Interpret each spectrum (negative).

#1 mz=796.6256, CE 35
>33% | 112.985 [C2H2NaO4-]
8-33% | 146.960, 174.955
<8% | 102.948, 123.015, 133.906, 143.134, 195.132, 219.226, 226.128 [C8H20NO6-], 351.343, 409.504, 432.277
Assignment: Tentative composition C44H87NNaO9-. Another ion of the same compound would help confirm this. Retention time: 9.9 min.

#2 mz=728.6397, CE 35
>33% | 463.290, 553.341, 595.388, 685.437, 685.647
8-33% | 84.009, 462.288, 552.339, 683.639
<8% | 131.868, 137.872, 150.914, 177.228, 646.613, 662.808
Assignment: Ion formula C43H86NO7-; adduct and structure open. A better scan would help confirm this. Much of the strong signal is not assigned to this ion. Retention time: 9.9 min.

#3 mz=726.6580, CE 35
>33% | 402.323 [C22H44NO5-], 726.664 [precursor]
8-33% | 112.986, 118.051 [C4H8NO3-], 130.051 [C5H8NO3-], 295.265 [C19H35O2-]
<8% | 139.181, 267.233 [C17H31O2-], 346.725, 358.690, 442.666, 445.121, 650.604 [C41H80NO4- (C3H8O2 lost)]
Assignment: Likely the lipid Cer 44:0;O5 (C44H89NO6, [M-H]-). Another ion of the same compound would help confirm this. Retention time: 9.9 min.

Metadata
Sample origin: Homo sapiens
Instrument: Obitrap ID-X Tribrid
Material: tibial bone
Clinical group: deceased body donor
Time: 834 days post-mortem
Method: HILIC, negative ESI, metabolomics
Decomposition stage: Skeletonised
Dataset: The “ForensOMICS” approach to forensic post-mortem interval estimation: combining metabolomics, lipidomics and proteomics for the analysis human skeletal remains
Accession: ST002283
